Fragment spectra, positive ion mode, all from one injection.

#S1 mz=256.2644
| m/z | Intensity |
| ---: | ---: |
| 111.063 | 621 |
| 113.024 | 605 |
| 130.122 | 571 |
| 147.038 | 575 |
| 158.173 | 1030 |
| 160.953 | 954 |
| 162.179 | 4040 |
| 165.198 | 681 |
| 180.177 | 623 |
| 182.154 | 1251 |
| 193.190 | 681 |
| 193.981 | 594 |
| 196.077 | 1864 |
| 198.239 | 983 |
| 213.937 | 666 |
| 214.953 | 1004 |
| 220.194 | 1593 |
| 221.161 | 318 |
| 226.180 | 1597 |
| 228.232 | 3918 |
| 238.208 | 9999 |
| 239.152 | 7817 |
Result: Ion formula probably C16H34NO+. This scan alone may not settle the call. Much of the strong signal is not assigned to this ion. Retention 1911 s.

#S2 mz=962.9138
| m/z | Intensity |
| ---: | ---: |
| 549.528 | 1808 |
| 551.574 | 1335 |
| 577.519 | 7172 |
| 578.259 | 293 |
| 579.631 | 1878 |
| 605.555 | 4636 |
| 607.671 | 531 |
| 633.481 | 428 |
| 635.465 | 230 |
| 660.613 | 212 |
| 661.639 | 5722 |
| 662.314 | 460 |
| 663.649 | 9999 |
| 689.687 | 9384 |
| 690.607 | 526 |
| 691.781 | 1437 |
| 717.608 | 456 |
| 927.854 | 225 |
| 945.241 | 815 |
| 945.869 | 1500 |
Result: Composition C61H120NO6+; not identified further. Retention 1868 s.

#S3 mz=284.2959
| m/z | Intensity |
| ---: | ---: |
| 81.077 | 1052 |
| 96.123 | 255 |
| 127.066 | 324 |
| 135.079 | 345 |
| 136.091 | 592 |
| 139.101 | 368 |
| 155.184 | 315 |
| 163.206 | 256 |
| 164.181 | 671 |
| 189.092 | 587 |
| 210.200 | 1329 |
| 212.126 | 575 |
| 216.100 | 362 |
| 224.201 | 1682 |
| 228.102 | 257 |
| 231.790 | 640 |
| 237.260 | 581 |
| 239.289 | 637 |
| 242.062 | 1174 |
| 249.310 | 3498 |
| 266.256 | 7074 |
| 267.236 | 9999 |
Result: Ion formula probably C18H38NO+. Much of the strong signal is not assigned to this ion. Retention 1882 s.

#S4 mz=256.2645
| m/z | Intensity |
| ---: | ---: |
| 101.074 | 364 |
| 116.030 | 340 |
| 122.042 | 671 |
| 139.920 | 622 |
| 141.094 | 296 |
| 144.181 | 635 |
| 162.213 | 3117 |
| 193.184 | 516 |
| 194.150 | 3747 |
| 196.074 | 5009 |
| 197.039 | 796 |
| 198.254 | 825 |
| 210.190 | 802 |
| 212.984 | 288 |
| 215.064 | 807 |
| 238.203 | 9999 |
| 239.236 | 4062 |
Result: Ion formula probably C16H34NO+. This scan alone may not settle the call. Much of the strong signal is not assigned to this ion. Retention 1943 s.

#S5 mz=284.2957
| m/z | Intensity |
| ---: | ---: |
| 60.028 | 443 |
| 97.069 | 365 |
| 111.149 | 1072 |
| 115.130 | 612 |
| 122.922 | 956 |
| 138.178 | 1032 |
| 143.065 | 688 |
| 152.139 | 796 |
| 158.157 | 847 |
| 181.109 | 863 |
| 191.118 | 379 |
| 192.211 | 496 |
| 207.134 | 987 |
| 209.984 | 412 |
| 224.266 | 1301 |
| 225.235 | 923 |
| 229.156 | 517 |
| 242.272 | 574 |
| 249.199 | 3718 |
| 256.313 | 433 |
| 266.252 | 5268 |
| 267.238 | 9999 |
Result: Ion formula probably C18H38NO+. Much of the strong signal is not assigned to this ion. Retention 1935 s.

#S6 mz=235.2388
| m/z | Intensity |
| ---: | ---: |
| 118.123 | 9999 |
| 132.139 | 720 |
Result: Ion formula probably C12H31N2O2+. Retention 1877 s.
Assigned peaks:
- 118.123 C6H16NO+
- 132.139 C7H18NO+

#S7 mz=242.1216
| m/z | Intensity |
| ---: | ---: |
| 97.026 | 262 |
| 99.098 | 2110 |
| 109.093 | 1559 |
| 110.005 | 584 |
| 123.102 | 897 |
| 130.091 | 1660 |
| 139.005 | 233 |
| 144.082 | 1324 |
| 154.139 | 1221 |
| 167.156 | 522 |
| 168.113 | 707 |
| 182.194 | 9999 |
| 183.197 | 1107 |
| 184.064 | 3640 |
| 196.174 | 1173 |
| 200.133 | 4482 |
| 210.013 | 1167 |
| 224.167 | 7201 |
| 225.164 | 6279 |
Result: Ion formula probably C12H20NO2S+. This scan alone may not settle the call. Much of the strong signal is not assigned to this ion. Retention 1954 s.

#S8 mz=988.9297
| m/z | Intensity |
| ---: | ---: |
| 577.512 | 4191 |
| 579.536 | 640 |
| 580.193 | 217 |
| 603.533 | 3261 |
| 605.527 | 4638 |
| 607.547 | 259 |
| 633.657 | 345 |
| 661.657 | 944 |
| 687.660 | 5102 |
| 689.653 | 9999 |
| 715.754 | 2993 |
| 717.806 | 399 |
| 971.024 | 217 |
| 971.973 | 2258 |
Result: Composition C63H122NO6+; not identified further. Retention 1860 s.

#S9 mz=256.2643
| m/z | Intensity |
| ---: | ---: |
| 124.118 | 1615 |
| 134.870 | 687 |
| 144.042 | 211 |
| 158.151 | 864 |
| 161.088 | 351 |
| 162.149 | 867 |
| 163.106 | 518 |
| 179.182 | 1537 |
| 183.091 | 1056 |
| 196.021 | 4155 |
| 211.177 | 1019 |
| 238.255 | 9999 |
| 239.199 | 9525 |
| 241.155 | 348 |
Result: Ion formula probably C16H34NO+. Much of the strong signal is not assigned to this ion. Retention 1879 s.

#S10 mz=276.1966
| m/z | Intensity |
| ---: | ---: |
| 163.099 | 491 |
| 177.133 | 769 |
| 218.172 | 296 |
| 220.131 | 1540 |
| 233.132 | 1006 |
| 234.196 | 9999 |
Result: Composition C17H26NO2+; not identified further. This scan alone may not settle the call. Retention 1884 s.

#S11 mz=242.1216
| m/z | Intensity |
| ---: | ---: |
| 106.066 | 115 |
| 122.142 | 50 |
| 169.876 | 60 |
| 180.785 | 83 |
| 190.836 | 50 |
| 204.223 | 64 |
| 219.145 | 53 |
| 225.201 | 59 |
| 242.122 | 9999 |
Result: Ion formula probably C12H20NO2S+. Retention 1868 s.

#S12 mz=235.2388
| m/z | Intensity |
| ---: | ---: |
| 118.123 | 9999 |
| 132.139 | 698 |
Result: Ion formula probably C12H31N2O2+. Retention 1909 s.
Assigned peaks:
- 118.123 C6H16NO+
- 132.139 C7H18NO+

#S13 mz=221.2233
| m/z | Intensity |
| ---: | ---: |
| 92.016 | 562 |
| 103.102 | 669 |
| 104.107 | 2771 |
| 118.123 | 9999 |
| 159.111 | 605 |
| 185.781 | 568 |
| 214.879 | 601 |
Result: Low-mass fragments fit 118.123 C6H16NO+, 104.107 C5H14NO+. Often a marker: 104.107 (choline); isomers are possible. Retention 1898 s.

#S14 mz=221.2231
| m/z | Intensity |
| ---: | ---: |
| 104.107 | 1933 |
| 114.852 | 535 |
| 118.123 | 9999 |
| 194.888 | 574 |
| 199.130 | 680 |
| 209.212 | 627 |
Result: Low-mass fragments fit 118.123 C6H16NO+, 104.107 C5H14NO+. Often a marker: 104.107 (choline); isomers are possible. Retention 1919 s.

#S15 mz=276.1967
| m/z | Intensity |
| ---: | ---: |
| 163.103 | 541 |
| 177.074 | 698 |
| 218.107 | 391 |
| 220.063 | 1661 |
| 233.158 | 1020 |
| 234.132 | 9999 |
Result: Composition C17H26NO2+; not identified further. This scan alone may not settle the call. Much of the strong signal is not assigned to this ion. Retention 1926 s.

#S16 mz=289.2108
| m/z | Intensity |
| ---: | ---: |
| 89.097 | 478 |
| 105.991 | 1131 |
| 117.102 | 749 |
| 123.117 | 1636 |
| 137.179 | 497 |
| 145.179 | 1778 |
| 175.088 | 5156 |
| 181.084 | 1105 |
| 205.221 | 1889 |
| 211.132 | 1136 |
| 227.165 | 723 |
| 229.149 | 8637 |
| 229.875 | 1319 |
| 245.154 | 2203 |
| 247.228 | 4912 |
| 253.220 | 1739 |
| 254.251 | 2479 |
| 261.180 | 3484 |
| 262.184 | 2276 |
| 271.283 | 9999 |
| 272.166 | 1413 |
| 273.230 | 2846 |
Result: Mass differences fit C2H4 to 261.180. Low-mass fragments fit 123.117 C9H15+, 117.102 C5H13N2O+. Retention 1926 s.

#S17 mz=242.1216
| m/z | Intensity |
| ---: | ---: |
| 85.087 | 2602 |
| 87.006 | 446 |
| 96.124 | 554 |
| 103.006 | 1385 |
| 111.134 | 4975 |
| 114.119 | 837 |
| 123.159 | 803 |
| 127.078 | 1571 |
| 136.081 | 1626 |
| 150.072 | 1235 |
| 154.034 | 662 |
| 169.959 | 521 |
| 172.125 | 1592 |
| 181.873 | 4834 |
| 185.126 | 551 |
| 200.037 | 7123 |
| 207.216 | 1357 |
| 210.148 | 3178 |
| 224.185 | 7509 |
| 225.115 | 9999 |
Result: Ion formula probably C12H20NO2S+. This scan alone may not settle the call. Much of the strong signal is not assigned to this ion. Retention 1889 s.

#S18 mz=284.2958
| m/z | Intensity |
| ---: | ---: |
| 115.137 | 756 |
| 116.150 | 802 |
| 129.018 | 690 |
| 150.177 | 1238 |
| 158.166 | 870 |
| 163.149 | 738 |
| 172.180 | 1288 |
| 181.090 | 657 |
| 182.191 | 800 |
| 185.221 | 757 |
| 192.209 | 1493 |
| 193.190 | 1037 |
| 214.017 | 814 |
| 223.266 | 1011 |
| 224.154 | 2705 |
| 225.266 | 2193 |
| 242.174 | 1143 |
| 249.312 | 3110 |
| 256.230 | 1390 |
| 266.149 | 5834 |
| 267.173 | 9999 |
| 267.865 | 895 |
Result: Ion formula probably C18H38NO+. Much of the strong signal is not assigned to this ion. Retention 1914 s.

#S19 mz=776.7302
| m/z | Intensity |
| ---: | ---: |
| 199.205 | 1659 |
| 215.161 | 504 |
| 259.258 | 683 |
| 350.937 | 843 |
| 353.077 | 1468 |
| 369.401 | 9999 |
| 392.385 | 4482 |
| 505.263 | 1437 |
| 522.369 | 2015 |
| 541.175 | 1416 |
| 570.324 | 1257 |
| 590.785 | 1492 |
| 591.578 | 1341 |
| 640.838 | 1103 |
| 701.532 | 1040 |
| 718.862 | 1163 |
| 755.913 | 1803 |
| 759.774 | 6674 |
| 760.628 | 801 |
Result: Ion formula probably C53H94NO2+. This scan alone may not settle the call. Much of the strong signal is not assigned to this ion. Retention 1876 s.

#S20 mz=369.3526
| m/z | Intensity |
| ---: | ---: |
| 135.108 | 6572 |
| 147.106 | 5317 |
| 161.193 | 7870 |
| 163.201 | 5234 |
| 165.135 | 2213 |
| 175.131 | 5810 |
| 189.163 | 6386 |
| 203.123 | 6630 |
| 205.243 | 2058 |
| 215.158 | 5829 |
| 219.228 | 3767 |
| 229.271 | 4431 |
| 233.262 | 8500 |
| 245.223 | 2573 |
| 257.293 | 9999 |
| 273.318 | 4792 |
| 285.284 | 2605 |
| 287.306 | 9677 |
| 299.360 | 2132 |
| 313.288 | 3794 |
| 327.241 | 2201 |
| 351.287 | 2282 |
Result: Composition C27H45+; not identified further. This scan alone may not settle the call. Much of the strong signal is not assigned to this ion. Retention 1876 s.

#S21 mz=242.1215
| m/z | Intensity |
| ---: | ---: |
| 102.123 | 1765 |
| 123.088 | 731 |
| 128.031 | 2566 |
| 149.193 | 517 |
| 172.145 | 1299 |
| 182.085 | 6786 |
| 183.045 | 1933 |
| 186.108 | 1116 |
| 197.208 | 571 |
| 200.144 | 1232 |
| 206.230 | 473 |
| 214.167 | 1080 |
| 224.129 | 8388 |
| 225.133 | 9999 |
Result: Ion formula probably C12H20NO2S+. This scan alone may not settle the call. Much of the strong signal is not assigned to this ion. Retention 1911 s.

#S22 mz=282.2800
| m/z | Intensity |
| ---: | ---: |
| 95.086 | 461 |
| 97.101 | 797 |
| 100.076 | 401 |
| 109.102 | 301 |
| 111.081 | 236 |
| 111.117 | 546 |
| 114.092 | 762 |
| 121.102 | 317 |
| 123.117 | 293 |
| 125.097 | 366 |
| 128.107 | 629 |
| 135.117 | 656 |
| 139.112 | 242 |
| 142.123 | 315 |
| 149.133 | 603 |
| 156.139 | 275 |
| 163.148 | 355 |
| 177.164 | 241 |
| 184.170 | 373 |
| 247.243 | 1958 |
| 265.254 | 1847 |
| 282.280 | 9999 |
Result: A weak lead: FA 18:1 amide, C18H35NO, [M+H]+. Retention 1891 s.
Assigned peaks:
- 95.086 C7H11+
- 97.101 C7H13+
- 100.076 C5H10NO+
- 109.102 C8H13+
- 111.081 C7H11O+
- 111.117 C8H15+
- 114.092 C6H12NO+
- 121.102 C9H13+
- 123.117 C9H15+
- 125.097 C8H13O+
- 128.107 C7H14NO+
- 135.117 C10H15+
- 139.112 C9H15O+
- 142.123 C8H16NO+
- 149.133 C11H17+
- 156.139 C9H18NO+
- 184.170 C11H22NO+ (loss of C7H14)
- 247.243 C18H31+ (loss of H2O + NH3)
- 265.254 C18H33O+ (loss of NH3)
- 282.280 C18H36NO+ precursor

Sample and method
Organism: Homo sapiens
MS platform: LTQ Orbitrap Velos
This injection: treatment: mock infection; material: cells; strain: HEK293T-ACE2
Dataset: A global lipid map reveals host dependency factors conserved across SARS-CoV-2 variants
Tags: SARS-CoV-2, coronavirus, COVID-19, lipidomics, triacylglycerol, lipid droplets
